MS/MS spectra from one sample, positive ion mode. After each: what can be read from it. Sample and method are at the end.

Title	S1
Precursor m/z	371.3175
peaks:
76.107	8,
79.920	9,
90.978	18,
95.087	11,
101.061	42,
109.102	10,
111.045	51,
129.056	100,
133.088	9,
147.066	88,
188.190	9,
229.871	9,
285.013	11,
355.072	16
Main product ions: 147.066 C6H11O4+, 129.056 C6H9O3+, 111.045 C6H7O2+, 109.102 C8H13+, 101.061 C5H9O2+, 95.087 C7H11+. [M+H]+ of C22H42O4, probably Di(2-ethylhexyl) adipate, CCCCC(CC)COC(=O)CCCCC(=O)OCC(CC)CCCC. Class: Fatty Acyls. Retention time: 330 s. Energy setting: 25.
Ranked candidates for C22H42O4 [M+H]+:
- Di(2-ethylhexyl) adipate, CCCCC(CC)COC(=O)CCCCC(=O)OCC(CC)CCCC 73%
- Dioctyl adipate, CCCCCCCCOC(=O)CCCCC(=O)OCCCCCCCC 7%
- none of these 20%

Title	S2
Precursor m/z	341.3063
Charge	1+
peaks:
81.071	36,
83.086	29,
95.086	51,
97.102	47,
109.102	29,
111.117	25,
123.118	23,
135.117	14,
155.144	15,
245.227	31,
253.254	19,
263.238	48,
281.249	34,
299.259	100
Assigned ions: 263.238 C18H31O+, 97.102 C7H13+, 95.086 C7H11+, 81.071 C6H9+. C21H41O3+; most likely C21H40O3 as [M+H]+. No structure assigned. Retention time: 324 s. Energy setting: 25.

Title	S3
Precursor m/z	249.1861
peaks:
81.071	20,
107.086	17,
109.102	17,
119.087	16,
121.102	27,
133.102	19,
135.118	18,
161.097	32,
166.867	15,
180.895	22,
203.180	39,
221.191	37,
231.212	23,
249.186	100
Precursor loses CO to 221.191, CH2O2 to 203.180. Fragment formulas: 221.191 C15H25O+, 161.097 C11H13O+, 121.102 C9H13+. Ion formula C16H25O2+; adduct and structure open. Retention time: 328 s. Energy setting: 25.

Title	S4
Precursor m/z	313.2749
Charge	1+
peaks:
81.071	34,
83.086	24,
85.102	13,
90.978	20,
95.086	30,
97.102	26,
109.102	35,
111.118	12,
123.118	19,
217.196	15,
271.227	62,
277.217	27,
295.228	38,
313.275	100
Main product ions: 123.118 C9H15+, 109.102 C8H13+, 97.102 C7H13+, 95.086 C7H11+, 83.086 C6H11+, 81.071 C6H9+. Ion formula C19H37O3+; adduct and structure open. Retention time: 328 s. Energy setting: 25.

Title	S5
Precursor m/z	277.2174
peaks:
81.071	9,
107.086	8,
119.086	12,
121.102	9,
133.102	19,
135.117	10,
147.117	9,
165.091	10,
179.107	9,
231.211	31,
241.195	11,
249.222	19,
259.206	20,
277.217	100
Precursor loses CH2O2 to 231.211. Fragments with one fitting formula: 133.102 C10H13+, 119.086 C9H11+, 81.071 C6H9+. Retention time: 324 s. Energy setting: 25.

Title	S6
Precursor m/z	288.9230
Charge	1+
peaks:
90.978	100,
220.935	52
Likely inorganic or metal-containing ion. Retention time: 323 s. Energy setting: 25.

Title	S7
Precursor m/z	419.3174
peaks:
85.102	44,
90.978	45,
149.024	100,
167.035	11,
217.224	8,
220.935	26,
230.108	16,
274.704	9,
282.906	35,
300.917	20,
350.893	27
Tentative composition C26H43O4+. This ion alone may not settle the call. Retention time: 326 s. Energy setting: 25.

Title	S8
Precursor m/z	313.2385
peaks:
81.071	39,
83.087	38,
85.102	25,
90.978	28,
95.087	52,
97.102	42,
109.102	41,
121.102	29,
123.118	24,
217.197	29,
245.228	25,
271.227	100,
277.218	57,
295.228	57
Precursor loses H2O to 295.228, 2 H2O to 277.218. Fragment formulas: 277.218 C18H29O2+, 109.102 C8H13+, 97.102 C7H13+, 95.087 C7H11+. Ion formula C18H33O4+; adduct and structure open. The spectrum may be mixed. Retention time: 325 s. Energy setting: 25.

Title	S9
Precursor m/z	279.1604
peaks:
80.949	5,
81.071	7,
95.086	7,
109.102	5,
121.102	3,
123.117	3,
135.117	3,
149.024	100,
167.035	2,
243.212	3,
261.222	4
Fragments: 149.024 C8H5O3+, 95.086 C7H11+. C16H23O4+; most likely C16H22O4 as [M+H]+. No structure assigned. Class: Benzene and substituted derivatives. Retention time: 327 s. Energy setting: 25.
Ranked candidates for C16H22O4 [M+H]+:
- Dibutyl phthalate, CCCCOC(=O)c1ccccc1C(=O)OCCCC 30%
- Diisobutyl phthalate, CC(C)COC(=O)c1ccccc1C(=O)OCC(C)C 8%
- none of these 62%

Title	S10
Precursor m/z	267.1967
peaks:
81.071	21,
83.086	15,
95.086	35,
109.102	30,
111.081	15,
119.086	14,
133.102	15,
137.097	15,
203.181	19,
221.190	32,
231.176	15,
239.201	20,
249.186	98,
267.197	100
Precursor loses H2O to 249.186, CO to 239.201, 2 H2O to 231.176, CH2O2 + H2O to 203.181. Fragment formulas: 203.181 C15H23+, 133.102 C10H13+, 111.081 C7H11O+, 109.102 C8H13+, 95.086 C7H11+, 81.071 C6H9+. Ion formula C16H27O3+; adduct and structure open. Retention time: 325 s. Energy setting: 25.

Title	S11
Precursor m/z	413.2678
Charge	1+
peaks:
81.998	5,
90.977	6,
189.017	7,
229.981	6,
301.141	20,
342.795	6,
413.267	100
Tentative composition C24H38NaO4+. Retention time: 323 s. Energy setting: 25.

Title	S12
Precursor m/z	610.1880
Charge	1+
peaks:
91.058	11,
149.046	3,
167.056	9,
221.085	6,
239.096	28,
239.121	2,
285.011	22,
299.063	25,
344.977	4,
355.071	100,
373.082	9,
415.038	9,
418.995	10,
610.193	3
Likely siloxane background ion. Retention time: 331 s. Energy setting: 25.

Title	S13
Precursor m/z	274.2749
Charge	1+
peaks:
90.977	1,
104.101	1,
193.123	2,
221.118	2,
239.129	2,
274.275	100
Tentative composition C16H36NO2+. A better scan would help confirm this. Retention time: 322 s. Energy setting: 25.

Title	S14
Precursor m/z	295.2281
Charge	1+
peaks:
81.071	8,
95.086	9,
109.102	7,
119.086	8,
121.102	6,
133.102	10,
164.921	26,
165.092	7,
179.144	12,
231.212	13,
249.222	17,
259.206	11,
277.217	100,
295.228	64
Precursor loses CH2O2 to 249.222, CH2O2 + H2O to 231.212. Ion formula C18H31O3+; adduct and structure open. Retention time: 328 s. Energy setting: 25.

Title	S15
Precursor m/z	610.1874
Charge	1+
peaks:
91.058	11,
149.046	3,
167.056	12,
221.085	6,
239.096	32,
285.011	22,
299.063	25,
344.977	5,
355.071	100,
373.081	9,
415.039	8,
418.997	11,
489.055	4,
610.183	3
Likely siloxane background ion. Retention time: 324 s. Energy setting: 25.

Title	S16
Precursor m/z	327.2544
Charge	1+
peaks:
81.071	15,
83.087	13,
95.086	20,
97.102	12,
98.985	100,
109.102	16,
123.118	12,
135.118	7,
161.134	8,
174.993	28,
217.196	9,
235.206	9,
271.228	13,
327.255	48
Ion formula C19H35O4+; adduct and structure open. A better scan would help confirm this. Retention time: 326 s. Energy setting: 25.

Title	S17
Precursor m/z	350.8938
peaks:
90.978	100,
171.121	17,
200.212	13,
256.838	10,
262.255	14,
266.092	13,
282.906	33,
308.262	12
Likely inorganic or metal-containing ion. A better scan would help confirm this. Retention time: 323 s. Energy setting: 25.

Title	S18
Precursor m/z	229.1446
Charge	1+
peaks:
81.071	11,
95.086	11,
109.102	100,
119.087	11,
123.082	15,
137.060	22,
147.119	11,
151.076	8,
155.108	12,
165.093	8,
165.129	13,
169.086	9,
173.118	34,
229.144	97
Precursor loses CH2O2 + H2O to 165.129. Candidate ion formulas, none certain: C12H21O4+, score 0.84. If right, neutral C12H20O4, [M+H]+. Under C12H21O4+: main product ions: 173.118 C9H17O3+, 109.102 C8H13+. Retention time: 327 s. Energy setting: 25.

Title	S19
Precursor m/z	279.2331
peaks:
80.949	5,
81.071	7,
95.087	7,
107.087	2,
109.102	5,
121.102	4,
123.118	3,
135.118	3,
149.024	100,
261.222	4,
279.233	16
Fragment formulas: 109.102 C8H13+, 95.087 C7H11+, 81.071 C6H9+. Ion formula C18H31O2+; adduct and structure open. Much of the strong signal is not assigned to this ion. The spectrum may be mixed. Retention time: 329 s. Energy setting: 25.

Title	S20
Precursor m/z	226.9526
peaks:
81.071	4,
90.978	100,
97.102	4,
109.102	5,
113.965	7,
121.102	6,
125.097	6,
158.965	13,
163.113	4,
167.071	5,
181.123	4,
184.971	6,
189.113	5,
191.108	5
Not annotated. The spectrum may be mixed. Retention time: 328 s. Energy setting: 25.

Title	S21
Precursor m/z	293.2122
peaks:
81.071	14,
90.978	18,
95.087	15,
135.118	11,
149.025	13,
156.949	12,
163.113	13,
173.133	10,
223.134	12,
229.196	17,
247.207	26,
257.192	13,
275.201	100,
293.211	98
Precursor loses 2 H2O to 257.192, CH2O2 to 247.207, CH2O2 + H2O to 229.196. Fragments with one fitting formula: 163.113 C11H15O+, 95.087 C7H11+, 81.071 C6H9+. Retention time: 324 s. Energy setting: 25.

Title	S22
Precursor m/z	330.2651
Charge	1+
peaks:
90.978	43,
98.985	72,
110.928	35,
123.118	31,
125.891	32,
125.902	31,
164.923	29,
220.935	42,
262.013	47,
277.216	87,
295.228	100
Precursor loses H2O + NH3 to 295.228. Peaks explained: 295.228 C18H31O3+, 123.118 C9H15+. Ion formula C18H36NO4+; adduct and structure open. Retention time: 326 s. Energy setting: 25.

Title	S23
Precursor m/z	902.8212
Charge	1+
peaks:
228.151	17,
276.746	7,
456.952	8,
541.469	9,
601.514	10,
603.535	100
Tentative composition C57H108NO6+. Retention time: 323 s. Energy setting: 25.

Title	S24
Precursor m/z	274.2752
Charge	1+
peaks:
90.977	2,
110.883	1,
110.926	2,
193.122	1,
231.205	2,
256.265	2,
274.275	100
Precursor loses H2O to 256.265. Tentative composition C16H36NO2+. Retention time: 329 s. Energy setting: 25.

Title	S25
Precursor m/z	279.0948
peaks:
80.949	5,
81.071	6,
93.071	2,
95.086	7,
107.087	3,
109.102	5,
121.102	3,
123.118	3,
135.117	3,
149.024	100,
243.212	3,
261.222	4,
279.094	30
Tentative composition C18H16OP+. This spectrum alone may not be enough to confirm it. Much of the strong signal is not assigned to this ion. The spectrum may be mixed. Retention time: 326 s. Energy setting: 25.

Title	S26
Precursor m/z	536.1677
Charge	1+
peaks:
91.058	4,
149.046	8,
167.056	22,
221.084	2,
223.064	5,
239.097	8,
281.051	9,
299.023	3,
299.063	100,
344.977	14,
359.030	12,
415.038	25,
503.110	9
Likely siloxane background ion. Retention time: 325 s. Energy setting: 25.

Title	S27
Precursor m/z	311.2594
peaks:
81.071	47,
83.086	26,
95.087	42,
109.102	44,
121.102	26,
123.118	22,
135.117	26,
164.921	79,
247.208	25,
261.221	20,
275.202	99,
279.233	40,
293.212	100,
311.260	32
Precursor loses CH4O to 279.233. Fragments with one fitting formula: 109.102 C8H13+, 95.087 C7H11+, 81.071 C6H9+. The spectrum may be mixed. Retention time: 329 s. Energy setting: 25.

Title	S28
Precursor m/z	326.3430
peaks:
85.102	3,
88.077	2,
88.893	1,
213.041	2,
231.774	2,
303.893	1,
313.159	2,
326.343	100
Peaks explained: 88.077 C4H10NO+, 85.102 C6H13+. Tentative composition C21H44NO+. Retention time: 327 s. Energy setting: 25.

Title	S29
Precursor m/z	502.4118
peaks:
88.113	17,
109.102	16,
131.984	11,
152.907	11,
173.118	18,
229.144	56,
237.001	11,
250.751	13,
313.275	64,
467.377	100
Precursor loses H2O + NH3 to 467.377. Fragments: 467.377 C28H51O5+, 173.118 C9H17O3+, 109.102 C8H13+. Tentative composition C28H56NO6+. Retention time: 322 s. Energy setting: 25.

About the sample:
Species: Mus musculus
Instrument: Thermo Q Exactive Plus Orbitrap
Study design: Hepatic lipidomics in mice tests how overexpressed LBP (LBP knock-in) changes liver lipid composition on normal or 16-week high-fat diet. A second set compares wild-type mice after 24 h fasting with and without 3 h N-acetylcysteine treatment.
Run details: material: liver; genotype: wild type; treatment: high-fat diet; method: positive mode, reversed phase C18; time: 16 weeks
Data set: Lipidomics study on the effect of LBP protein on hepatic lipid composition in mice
